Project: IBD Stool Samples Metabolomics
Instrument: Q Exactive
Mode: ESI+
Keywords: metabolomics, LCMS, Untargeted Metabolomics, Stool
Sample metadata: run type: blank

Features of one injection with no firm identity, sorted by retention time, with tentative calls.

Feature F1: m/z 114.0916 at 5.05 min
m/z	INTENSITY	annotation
72.0811	100	C4H10N+
114.0916	78	C6H12NO+ precursor
71.0294	32
70.0654	26	C4H8N+
96.0808	26	C6H10N+
58.0656	19	C3H8N+
98.0965	13
80.0346	12
55.0547	12	C4H7+
86.0840	6
79.0545	5	C6H7+
74.0967	5
69.0702	5	C5H9+
86.0602	5	C4H8NO+
72.9374	4
97.0649	4
56.0500	3
85.0761	3
72.0281	3
68.0498	3
97.0844	2
100.0245	2
What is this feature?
C6H12NO+; most likely C6H11NO as [M+H]+. No structure assigned.
Ranked candidates for C6H11NO [M+H]+: 3-iminohexan-2-one, CCCC(=N)C(C)=O, p=0.08; 2-Acetylpyrrolidine, CC(=O)C1CCCN1, p=0.05; 5-iminohexan-2-one, CC(=N)CCC(C)=O, p=0.03; something else, p=0.84

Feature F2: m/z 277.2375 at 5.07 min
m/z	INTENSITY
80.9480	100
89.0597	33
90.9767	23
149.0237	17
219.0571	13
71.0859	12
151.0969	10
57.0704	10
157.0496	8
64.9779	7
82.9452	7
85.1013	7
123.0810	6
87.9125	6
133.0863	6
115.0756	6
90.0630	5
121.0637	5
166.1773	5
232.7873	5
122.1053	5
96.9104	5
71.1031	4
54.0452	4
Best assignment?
The ion is C15H33O4+. Some main peaks are unassigned, so the spectrum may be mixed.

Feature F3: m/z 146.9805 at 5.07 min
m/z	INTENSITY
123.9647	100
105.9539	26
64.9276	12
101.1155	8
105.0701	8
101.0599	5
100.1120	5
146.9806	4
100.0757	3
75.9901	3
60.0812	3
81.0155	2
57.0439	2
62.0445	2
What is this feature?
Likely inorganic or metal-containing ion.

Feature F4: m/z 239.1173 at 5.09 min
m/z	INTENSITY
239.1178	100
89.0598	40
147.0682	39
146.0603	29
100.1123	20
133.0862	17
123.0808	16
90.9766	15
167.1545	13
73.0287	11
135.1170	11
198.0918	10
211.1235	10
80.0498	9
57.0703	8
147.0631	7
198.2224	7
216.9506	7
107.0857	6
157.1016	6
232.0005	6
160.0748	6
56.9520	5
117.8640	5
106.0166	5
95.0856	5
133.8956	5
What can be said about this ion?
Ion formula probably C15H15N2O+. A better scan would help confirm this.

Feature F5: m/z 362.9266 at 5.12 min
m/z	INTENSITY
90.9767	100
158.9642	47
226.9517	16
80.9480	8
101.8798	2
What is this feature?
Reads as salt cluster ion (C5H5O10Na6+).

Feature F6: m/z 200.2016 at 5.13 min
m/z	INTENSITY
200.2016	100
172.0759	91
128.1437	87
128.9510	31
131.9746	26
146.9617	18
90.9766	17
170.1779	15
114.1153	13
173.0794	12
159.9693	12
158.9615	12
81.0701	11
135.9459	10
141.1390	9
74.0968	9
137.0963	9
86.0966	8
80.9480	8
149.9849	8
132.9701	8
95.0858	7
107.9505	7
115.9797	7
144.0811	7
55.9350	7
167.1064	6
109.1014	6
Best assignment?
Ion formula probably C12H26NO+. A better scan would help confirm this.

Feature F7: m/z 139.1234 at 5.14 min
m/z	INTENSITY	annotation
139.1234	100	C8H15N2+ precursor
74.0967	15	C4H12N+
98.0966	10	C6H12N+
116.9721	8
97.0762	4	C5H9N2+
70.0655	4	C4H8N+
111.0919	4	C6H11N2+
113.9638	4
56.9653	2
124.1125	2
98.0601	2
121.0400	2
96.0808	2	C6H10N+
72.0812	2	C4H10N+
72.9374	1
125.1076	1	C7H13N2+
112.0758	1
122.0602	1
111.9685	1
98.9616	1
95.0492	1
123.0556	1
131.9745	1
81.0335	1
117.9797	1
112.9671	1
84.0808	1	C5H10N+
81.0702	1	C6H9+
Identity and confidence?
Ion formula probably C8H15N2+. This spectrum alone may not be enough to confirm it.

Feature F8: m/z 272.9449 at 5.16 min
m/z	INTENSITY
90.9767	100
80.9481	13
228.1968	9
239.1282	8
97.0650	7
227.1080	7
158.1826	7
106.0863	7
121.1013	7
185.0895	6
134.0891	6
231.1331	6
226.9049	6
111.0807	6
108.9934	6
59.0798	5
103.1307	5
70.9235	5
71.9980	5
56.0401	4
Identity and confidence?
Likely inorganic or metal-containing ion. A better scan would help confirm this.

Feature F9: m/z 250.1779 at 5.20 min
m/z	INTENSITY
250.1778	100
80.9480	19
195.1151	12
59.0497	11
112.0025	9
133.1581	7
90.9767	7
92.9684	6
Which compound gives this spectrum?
The ion is C13H25NNaO2+. Another ion of the same compound would help confirm this.

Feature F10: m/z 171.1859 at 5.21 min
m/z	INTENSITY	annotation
100.1122	100	C6H14N+
142.1468	49
89.0710	15
171.1859	13	C10H23N2+ precursor
72.0812	10	C4H10N+
72.0448	10
113.1075	9	C6H13N2+
88.9527	8
128.1436	7	C8H18N+
143.1499	5
86.0966	5	C5H12N+
101.1155	5
150.0147	4
130.9668	3
148.9774	3
83.0857	3
95.0858	3
111.0807	3
109.1013	2
125.0964	2
106.9631	2
122.0196	2
126.1281	2
55.0548	2
Identity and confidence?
C10H23N2+; most likely C10H22N2 as [M+H]+. No structure assigned.
Ranked candidates for C10H22N2 [M+H]+: N,N,N',N'-tetraethylethene-1,2-diamine, CCN(C=CN(CC)CC)CC, p=0.17; something else, p=0.83

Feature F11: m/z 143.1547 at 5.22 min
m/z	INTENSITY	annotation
100.1122	100	C6H14N+
121.9664	75
114.1154	69
72.0811	39	C4H10N+
84.9599	23
143.1546	20	C8H19N2+ precursor
98.0965	16	C6H12N+
103.9557	16
79.0181	13
62.9295	11
86.0965	9	C5H12N+
101.1155	7
116.9720	7
88.0232	6
85.0761	5	C4H9N2+
102.9704	5
98.0601	4
115.1187	4
58.0656	3
55.0547	3
115.1231	3
85.0649	3
113.1075	3
59.0609	2
74.0967	2
70.0655	2
99.0999	2
56.9653	2
What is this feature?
C8H19N2+; most likely C8H18N2 as [M+H]+. No structure assigned.

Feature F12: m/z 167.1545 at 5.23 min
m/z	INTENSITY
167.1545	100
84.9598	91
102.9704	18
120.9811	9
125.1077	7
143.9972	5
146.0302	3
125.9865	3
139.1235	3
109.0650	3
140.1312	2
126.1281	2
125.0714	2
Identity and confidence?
Ion formula probably C10H19N2+. This spectrum alone may not be enough to confirm it. Some main peaks are unassigned, so the spectrum may be mixed.

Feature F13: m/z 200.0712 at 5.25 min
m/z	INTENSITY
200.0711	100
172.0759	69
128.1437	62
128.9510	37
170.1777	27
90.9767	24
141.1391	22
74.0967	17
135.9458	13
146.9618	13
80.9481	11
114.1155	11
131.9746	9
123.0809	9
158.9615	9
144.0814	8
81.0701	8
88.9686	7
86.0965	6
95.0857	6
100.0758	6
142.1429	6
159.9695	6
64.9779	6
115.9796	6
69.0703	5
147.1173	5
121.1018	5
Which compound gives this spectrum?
Losses from the precursor: CO to 172.0759. Fragments with one fitting formula: 144.0814 C10H10N+, 123.0809 C8H11O+, 121.1018 C9H13+.

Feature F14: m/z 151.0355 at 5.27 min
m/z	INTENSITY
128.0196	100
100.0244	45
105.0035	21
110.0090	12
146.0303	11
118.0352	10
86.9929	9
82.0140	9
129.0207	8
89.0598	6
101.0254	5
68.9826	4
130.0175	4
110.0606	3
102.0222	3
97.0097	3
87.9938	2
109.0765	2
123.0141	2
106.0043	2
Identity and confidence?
Reads as magnesium adduct ion (MgC5H7N2O2+).

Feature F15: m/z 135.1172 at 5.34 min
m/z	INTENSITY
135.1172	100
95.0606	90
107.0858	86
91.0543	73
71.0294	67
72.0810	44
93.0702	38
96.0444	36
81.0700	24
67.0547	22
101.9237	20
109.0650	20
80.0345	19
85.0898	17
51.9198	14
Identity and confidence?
Tentatively Carveol, C=C(C)C1CC=C(C)C(O)C1 (C10H16O, [M+H-H2O]+).
